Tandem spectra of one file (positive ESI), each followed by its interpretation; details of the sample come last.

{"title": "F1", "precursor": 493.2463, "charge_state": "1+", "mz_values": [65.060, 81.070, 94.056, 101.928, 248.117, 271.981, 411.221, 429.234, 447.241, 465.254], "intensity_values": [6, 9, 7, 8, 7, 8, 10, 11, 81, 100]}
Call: Neutral losses: CH2O2 to 447.241. Small ions: 81.070 C6H9+. tR 269 s.

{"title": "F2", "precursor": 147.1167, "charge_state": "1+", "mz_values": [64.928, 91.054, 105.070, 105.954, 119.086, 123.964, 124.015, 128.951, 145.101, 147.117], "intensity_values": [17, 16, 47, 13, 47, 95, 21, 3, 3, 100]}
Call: Ion formula probably C11H15+. tR 275 s.

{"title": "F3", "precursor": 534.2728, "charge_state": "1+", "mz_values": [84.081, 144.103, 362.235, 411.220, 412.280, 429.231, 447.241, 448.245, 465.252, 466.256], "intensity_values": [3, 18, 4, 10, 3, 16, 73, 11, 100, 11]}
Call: Formula candidates: C25H44NO9S+ (score 0.38, explains 90%). Small ions: 144.103 C7H14NO2+. tR 269 s.

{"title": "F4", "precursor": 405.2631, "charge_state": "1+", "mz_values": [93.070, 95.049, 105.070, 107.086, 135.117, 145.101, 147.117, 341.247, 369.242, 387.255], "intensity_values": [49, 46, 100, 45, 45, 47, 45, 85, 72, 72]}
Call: C24H37O5+; most likely C24H36O5 as [M+H]+. No structure assigned. tR 289 s.
Fragment ions: m/z 93.070 C7H9+; m/z 95.049 C6H7O+; m/z 105.070 C8H9+; m/z 107.086 C8H11+; m/z 135.117 C10H15+; m/z 145.101 C11H13+; m/z 147.117 C11H15+; m/z 341.247 C23H33O2+ (loss of CH2O2 + H2O); m/z 369.242 C24H33O3+ (loss of 2 H2O)
Ranked candidates for C24H36O5 [M+H]+: 6,7-diketolithocholic acid, CC(CCC(=O)O)C1CCC2C3C(=O)C(=O)C4CC(O)CCC4(C)C3CCC12C 5%; CC(CCC(=O)O)C1CCC2C3CCC4CC(O)C(=O)C(=O)C4(C)C3CCC12C 4%; 2beta,3beta-Dihydroxy-6-oxo-5alpha-chol-7-en-24-oic acid, CC(CCC(=O)O)C1CCC2C3=CC(=O)C4CC(O)C(O)CC4(C)C3CCC21C 4%; something else 87%

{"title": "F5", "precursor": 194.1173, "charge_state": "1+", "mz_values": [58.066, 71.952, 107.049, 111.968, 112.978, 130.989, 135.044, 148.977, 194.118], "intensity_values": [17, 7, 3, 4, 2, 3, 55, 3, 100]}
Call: C11H16NO2+; most likely C11H16NO2 as [M]+. No structure assigned. tR 278 s.
Fragment ions: m/z 58.066 C3H8N+; m/z 107.049 C7H7O+ (loss of C4H9NO); m/z 135.044 C8H7O2+ (loss of C3H9N); m/z 194.118 precursor
Ranked candidates for C11H16NO2 [M]+: (4-carboxyphenyl)methyl-trimethylazanium, C[N+](C)(C)Cc1ccc(C(=O)O)cc1 48%; (3-carboxyphenyl)methyl-trimethylazanium, C[N+](C)(C)Cc1cccc(C(=O)O)c1 3%; something else 49%

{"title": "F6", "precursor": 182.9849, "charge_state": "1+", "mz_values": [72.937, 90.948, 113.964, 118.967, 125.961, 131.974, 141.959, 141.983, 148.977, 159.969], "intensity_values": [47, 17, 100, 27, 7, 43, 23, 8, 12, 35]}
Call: Likely inorganic or metal-containing ion. tR 284 s.

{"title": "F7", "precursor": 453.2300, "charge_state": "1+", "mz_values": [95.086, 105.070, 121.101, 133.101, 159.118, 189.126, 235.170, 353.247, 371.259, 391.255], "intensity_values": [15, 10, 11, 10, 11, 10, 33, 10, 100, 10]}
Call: Small ions: 133.101 C10H13+, 121.101 C9H13+, 105.070 C8H9+, 95.086 C7H11+. tR 267 s.

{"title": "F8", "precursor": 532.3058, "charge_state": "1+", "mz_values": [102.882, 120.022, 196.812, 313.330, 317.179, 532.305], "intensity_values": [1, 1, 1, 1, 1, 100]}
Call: The ion is C28H47NNaO5S+. Another ion of the same compound would help confirm this. tR 282 s.

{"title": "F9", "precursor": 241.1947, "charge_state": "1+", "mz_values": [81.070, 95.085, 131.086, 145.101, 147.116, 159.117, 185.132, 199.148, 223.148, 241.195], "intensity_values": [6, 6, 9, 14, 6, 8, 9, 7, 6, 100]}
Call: C18H25+; most likely C18H28O2 as [M+H-2H2O]+. No structure assigned. tR 270 s.
Fragment ions: m/z 81.070 C6H9+; m/z 95.085 C7H11+; m/z 131.086 C10H11+; m/z 145.101 C11H13+ (loss of C7H12); m/z 147.116 C11H15+ (loss of C7H10); m/z 159.117 C12H15+ (loss of C6H10); m/z 185.132 C14H17+ (loss of C4H8); m/z 199.148 C15H19+ (loss of C3H6); m/z 241.195 precursor
Ranked candidates: 19 norandrosterone, CC12CCC3C4CCC(O)CC4CCC3C1CCC2=O as [M+H-2H2O]+ 26%; CC1=C2CCC3C4=C(CCC3C2CC1)CC(O)CC4 as [M+H-H2O]+ 8%; CC12CCC3C4=C(CCCC4)CCC3C1CCC2=O as [M+H-H2O]+ 3%; something else 63%

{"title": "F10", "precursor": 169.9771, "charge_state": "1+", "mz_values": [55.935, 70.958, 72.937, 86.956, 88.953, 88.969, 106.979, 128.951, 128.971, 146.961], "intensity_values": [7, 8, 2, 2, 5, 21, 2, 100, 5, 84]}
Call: Likely inorganic or metal-containing ion. tR 266 s.

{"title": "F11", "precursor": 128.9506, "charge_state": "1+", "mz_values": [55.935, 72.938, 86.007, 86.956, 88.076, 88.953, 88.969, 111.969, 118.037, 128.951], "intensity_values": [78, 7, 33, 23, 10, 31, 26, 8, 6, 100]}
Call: Likely inorganic or metal-containing ion. tR 264 s.

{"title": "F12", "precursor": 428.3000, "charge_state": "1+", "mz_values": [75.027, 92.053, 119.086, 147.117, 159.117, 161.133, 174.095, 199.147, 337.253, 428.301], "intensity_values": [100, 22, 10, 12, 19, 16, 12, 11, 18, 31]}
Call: Ion formula probably C27H42NOS+. tR 286 s.
Fragment ions: m/z 75.027 C3H7S+; m/z 92.053 C3H10NS+; m/z 119.086 C9H11+; m/z 147.117 C11H15+; m/z 159.117 C12H15+; m/z 161.133 C12H17+; m/z 174.095 C8H16NOS+; m/z 199.147 C15H19+; m/z 337.253 C24H33O+ (loss of C3H9NS); m/z 428.301 precursor
Ranked candidates for C27H45NO3S [M+H-2H2O]+: CSCCNC(=O)CCC(C)C1CCC2C3C=CC4CC(O)CCC4(C)C3CC(O)C12C (in silico) 19%; something else 81%

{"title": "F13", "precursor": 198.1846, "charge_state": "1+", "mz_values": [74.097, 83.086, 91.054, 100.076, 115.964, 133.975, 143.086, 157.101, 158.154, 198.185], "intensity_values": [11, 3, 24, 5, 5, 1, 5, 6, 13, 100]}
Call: C12H24NO+; most likely C12H23NO as [M+H]+. No structure assigned. tR 275 s.
Fragment ions: m/z 74.097 C4H12N+; m/z 83.086 C6H11+; m/z 91.054 C7H7+; m/z 100.076 C5H10NO+ (loss of C7H14); m/z 158.154 C9H20NO+ (loss of C3H4); m/z 198.185 precursor

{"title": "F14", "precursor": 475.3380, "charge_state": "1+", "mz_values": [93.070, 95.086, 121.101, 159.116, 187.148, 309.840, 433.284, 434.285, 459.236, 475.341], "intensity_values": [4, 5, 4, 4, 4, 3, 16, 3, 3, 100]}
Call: Small ions: 121.101 C9H13+, 95.086 C7H11+, 93.070 C7H9+. tR 272 s.

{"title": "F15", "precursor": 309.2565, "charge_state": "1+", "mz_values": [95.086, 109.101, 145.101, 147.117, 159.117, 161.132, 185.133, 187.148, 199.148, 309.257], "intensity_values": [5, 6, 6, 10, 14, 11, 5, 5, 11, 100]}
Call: Ion formula probably C23H33+. Another ion of the same compound would help confirm this. tR 275 s.
Fragment ions: m/z 95.086 C7H11+; m/z 109.101 C8H13+; m/z 145.101 C11H13+; m/z 147.117 C11H15+; m/z 159.117 C12H15+; m/z 161.132 C12H17+; m/z 185.133 C14H17+; m/z 187.148 C14H19+; m/z 199.148 C15H19+; m/z 309.257 precursor

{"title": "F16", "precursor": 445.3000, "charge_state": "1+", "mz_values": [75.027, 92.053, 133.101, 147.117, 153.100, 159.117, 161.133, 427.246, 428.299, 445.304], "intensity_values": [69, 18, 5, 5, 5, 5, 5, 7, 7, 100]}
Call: Small ions: 161.133 C12H17+, 159.117 C12H15+, 147.117 C11H15+, 133.101 C10H13+. tR 291 s.

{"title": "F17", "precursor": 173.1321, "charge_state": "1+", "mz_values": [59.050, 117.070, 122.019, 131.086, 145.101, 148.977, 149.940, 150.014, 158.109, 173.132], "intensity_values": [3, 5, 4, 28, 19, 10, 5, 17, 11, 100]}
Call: The ion is C13H17+. A better scan would help confirm this. tR 273 s.
Fragment ions: m/z 117.070 C9H9+ (loss of C4H8); m/z 131.086 C10H11+ (loss of C3H6); m/z 145.101 C11H13+ (loss of C2H4); m/z 158.109 C12H14+•; m/z 173.132 precursor
Ranked candidates: 1,4,4-trimethyl-2,3-dihydronaphthalen-1-ol, CC1(C)CCC(C)(O)c2ccccc21 as [M+H-H2O]+ 16%; 1,1,6-Trimethyl-1,2-dihydronaphthalene, Cc1ccc2c(c1)C=CCC2(C)C as [M+H]+ 5%; 2-(5,6,7,8-tetrahydronaphthalen-2-yl)propan-2-ol, CC(C)(O)c1ccc2c(c1)CCCC2 as [M+H-H2O]+ 4%; something else 75%

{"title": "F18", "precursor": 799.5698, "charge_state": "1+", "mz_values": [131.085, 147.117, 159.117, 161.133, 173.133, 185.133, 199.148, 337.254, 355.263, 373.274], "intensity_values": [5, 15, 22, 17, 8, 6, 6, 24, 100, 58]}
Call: Ion formula probably C48H79O9+. Another ion of the same compound would help confirm this. tR 275 s.
Fragment ions: m/z 131.085 C10H11+; m/z 147.117 C11H15+; m/z 159.117 C12H15+; m/z 161.133 C12H17+; m/z 173.133 C13H17+; m/z 185.133 C14H17+; m/z 199.148 C15H19+; m/z 337.254 C24H33O+; m/z 355.263 C24H35O2+; m/z 373.274 C24H37O3+

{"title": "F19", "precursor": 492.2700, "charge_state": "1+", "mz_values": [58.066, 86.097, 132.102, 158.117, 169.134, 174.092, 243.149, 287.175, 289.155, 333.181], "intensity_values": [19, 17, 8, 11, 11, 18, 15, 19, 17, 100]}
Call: Ion formula probably C25H38N3O7+. tR 281 s.
Fragment ions: m/z 58.066 C3H8N+; m/z 86.097 C5H12N+; m/z 132.102 C6H14NO2+; m/z 158.117 C8H16NO2+; m/z 169.134 C9H17N2O+; m/z 174.092 C11H12NO+; m/z 243.149 C15H19N2O+; m/z 287.175 C17H23N2O2+; m/z 289.155 C16H21N2O3+; m/z 333.181 C18H25N2O4+

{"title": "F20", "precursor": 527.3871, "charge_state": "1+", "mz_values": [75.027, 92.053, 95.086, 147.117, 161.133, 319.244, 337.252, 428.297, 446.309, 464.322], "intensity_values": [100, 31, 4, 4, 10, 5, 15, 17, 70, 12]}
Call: Ion formula probably C29H55N2O4S+. A better scan would help confirm this. tR 286 s.
Fragment ions: m/z 75.027 C3H7S+; m/z 92.053 C3H10NS+; m/z 95.086 C7H11+; m/z 147.117 C11H15+; m/z 161.133 C12H17+; m/z 337.252 C16H37N2O3S+; m/z 428.297 C27H42NOS+ (loss of C2H13NO3); m/z 446.309 C27H44NO2S+ (loss of C2H11NO2)

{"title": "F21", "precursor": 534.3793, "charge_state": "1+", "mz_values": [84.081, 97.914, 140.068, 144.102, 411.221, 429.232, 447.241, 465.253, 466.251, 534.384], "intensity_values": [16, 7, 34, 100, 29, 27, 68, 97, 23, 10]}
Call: Small ions: 144.102 C7H14NO2+, 84.081 C5H10N+. Possible markers: 84.081 (lysine or pipecolate immonium). tR 268 s.

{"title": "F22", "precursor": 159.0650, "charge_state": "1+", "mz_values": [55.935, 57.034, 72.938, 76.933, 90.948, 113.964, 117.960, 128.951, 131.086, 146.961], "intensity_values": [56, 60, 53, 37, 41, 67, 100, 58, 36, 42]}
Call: Ion formula probably C7H11O4+. A better scan would help confirm this. Much of the strong signal is not assigned to this ion. tR 266 s.

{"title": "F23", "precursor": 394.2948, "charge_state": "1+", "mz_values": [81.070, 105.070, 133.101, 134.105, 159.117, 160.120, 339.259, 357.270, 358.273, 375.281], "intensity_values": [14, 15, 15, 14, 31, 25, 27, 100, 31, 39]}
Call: Small ions: 159.117 C12H15+, 133.101 C10H13+, 105.070 C8H9+, 81.070 C6H9+. tR 282 s.

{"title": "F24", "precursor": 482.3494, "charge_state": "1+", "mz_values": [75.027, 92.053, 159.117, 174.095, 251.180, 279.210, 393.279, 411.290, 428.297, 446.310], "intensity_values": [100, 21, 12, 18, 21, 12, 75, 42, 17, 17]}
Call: Ion formula probably C27H48NO6+. A better scan would help confirm this. tR 274 s.

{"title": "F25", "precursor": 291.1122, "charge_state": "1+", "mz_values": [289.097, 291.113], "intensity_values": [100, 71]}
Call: Ion formula probably C18H15N2O2+. tR 262 s.

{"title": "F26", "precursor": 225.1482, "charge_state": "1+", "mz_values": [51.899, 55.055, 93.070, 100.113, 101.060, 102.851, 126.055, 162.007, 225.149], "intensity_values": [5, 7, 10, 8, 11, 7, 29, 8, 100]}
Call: Ion formula probably C13H21O3+. This spectrum alone may not be enough to confirm it. tR 289 s.

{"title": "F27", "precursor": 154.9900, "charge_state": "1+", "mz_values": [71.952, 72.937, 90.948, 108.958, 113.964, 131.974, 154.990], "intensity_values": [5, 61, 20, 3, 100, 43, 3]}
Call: Likely inorganic or metal-containing ion. tR 267 s.

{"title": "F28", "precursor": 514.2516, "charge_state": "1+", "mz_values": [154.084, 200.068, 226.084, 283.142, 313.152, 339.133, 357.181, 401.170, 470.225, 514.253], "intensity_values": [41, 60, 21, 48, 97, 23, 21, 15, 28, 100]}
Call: C25H37N3NaO7+; most likely C25H37N3O7 as [M+Na]+. No structure assigned. Another ion of the same compound would help confirm this. tR 281 s.
Fragment ions: m/z 154.084 C6H13NNaO2+; m/z 200.068 C10H11NNaO2+; m/z 226.084 C12H13NNaO2+; m/z 283.142 C15H20N2NaO2+; m/z 313.152 C16H22N2NaO3+; m/z 357.181 C20H25N2O4+; m/z 401.170 C21H25N2O6+; m/z 470.225 C23H33N3NaO6+ (loss of C2H4O); m/z 514.253 precursor

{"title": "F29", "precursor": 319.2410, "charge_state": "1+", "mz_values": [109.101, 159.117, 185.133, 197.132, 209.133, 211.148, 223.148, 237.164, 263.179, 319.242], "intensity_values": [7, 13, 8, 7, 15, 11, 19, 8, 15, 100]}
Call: Ion formula probably C24H31+. tR 270 s.
Fragment ions: m/z 109.101 C8H13+; m/z 159.117 C12H15+; m/z 185.133 C14H17+; m/z 197.132 C15H17+; m/z 209.133 C16H17+; m/z 211.148 C16H19+; m/z 223.148 C17H19+ (loss of C7H12); m/z 237.164 C18H21+ (loss of C6H10); m/z 263.179 C20H23+ (loss of C4H8); m/z 319.242 precursor

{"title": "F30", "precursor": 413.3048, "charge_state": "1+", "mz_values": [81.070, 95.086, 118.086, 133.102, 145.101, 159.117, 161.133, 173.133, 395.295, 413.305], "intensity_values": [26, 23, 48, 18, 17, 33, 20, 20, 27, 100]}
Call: The ion is C27H41O3+. tR 287 s.
Fragment ions: m/z 81.070 C6H9+; m/z 95.086 C7H11+; m/z 133.102 C10H13+; m/z 145.101 C11H13+; m/z 159.117 C12H15+; m/z 161.133 C12H17+; m/z 173.133 C13H17+; m/z 395.295 C27H39O2+ (loss of H2O); m/z 413.305 precursor
Ranked candidates: Calcipotriol, C=C1C(=CC=C2CCCC3(C)C2CCC3C(C)C=CC(O)C2CC2)CC(O)CC1O as [M+H]+ 7%; CC(CCC(O)C(C)C(=O)O)C1CCC2C3C(O)C=C4CC(O)CCC4(C)C3CCC12C as [M+H-2H2O]+ 3%; something else 90%

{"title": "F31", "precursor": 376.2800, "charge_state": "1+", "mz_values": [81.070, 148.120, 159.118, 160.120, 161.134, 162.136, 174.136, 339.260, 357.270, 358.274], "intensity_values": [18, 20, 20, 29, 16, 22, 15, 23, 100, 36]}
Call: Small ions: 81.070 C6H9+. tR 271 s.

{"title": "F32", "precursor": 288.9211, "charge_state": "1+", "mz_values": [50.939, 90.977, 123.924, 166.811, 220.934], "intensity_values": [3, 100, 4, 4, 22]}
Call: Likely inorganic or metal-containing ion. tR 265 s.

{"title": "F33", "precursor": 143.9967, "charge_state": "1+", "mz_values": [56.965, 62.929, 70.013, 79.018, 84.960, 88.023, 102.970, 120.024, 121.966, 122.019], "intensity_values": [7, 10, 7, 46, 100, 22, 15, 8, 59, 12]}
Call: Likely inorganic or metal-containing ion. A better scan would help confirm this. tR 277 s.

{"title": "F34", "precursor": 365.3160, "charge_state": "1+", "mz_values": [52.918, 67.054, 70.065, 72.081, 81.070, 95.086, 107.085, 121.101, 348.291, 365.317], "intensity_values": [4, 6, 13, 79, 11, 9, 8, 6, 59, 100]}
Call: A weak lead: FA 18:3;O amide of putrescine, C22H40N2O2, [M+H]+. tR 276 s.
Fragment ions: m/z 67.054 C5H7+; m/z 70.065 C4H8N+; m/z 72.081 C4H10N+; m/z 81.070 C6H9+; m/z 95.086 C7H11+; m/z 107.085 C8H11+; m/z 121.101 C9H13+; m/z 348.291 C22H38NO2+ (loss of NH3); m/z 365.317 precursor

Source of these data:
Organism or sample type: Rattus norvegicus
MS platform: Q Exactive
Preparation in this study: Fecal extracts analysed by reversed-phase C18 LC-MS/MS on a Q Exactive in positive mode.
This injection: treatment: prebiotic diet; material: feces
Dataset: ONR Primary - Rat - fecal
Keywords: ONR, Stool, metabolomics, sleep, GNPS
